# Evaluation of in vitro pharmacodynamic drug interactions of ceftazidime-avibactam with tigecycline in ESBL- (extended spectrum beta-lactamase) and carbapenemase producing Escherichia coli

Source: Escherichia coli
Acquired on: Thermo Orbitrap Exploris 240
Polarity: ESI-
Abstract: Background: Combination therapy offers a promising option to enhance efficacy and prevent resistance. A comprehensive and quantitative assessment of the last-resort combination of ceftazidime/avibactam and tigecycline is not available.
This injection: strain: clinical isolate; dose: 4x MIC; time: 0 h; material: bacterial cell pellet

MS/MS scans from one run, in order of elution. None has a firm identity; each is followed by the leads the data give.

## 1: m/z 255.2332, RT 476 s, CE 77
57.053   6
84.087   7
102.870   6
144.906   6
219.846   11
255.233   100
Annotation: The ion is C16H31O2-.

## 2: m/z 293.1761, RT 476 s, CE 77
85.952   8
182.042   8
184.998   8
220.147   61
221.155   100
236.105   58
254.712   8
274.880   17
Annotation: Candidate ion formulas, none certain: C17H25O4- (62% of fragment height).

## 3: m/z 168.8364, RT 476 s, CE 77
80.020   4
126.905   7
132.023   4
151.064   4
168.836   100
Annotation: Likely inorganic or metal-containing ion. A better scan would help confirm this.

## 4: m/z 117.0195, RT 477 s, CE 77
55.019   1
73.030   100 C3H5O2-
99.009   10 C4H3O3-
117.020   41 C4H5O4- precursor
Annotation: Tentatively Succinic acid, O=C(O)CCC(=O)O or a related isomer (C4H6O4, [M-H]-).
Possible structures for C4H6O4 [M-H]- (probability): Succinic acid, O=C(O)CCC(=O)O, p=0.47 | something else, p=0.53

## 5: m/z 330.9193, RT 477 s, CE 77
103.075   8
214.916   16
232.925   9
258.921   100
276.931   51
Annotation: Likely inorganic or metal-containing ion.

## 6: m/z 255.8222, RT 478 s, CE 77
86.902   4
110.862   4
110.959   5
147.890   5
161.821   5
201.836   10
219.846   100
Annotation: Likely inorganic or metal-containing ion.

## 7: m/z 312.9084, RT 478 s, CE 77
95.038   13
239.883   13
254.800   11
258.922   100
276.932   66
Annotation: Likely inorganic or metal-containing ion. A better scan would help confirm this.

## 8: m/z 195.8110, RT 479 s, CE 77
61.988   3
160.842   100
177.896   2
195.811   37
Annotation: Likely inorganic or metal-containing ion. A better scan would help confirm this.

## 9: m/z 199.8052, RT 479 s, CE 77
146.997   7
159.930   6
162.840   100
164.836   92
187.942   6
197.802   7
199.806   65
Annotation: Likely inorganic or metal-containing ion.

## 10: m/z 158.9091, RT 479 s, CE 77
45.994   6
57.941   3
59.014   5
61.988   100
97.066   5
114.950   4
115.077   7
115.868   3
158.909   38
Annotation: Unassigned.

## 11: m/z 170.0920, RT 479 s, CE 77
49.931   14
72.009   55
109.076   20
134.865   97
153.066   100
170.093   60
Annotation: Mass differences fit NH3 to 153.066.

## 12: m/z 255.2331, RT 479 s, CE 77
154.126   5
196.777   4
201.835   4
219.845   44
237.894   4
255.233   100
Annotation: The ion is C16H31O2-.

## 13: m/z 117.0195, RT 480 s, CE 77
59.014   3
62.961   1
73.030   100 C3H5O2-
99.009   8 C4H3O3-
117.020   30 C4H5O4- precursor
Annotation: [M-H]- of C4H6O4, probably Succinic acid, O=C(O)CCC(=O)O.
Possible structures for C4H6O4 [M-H]- (probability): Succinic acid, O=C(O)CCC(=O)O, p=0.78 | something else, p=0.22

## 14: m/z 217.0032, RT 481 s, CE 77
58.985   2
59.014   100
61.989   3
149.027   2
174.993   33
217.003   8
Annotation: Mass differences fit C2H2O to 174.993.

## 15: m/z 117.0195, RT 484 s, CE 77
71.050   3
73.030   100 C3H5O2-
99.009   9 C4H3O3-
117.019   29 C4H5O4- precursor
Annotation: [M-H]- of C4H6O4, probably Succinic acid, O=C(O)CCC(=O)O.
Possible structures for C4H6O4 [M-H]- (probability): Succinic acid, O=C(O)CCC(=O)O, p=0.78 | something else, p=0.22
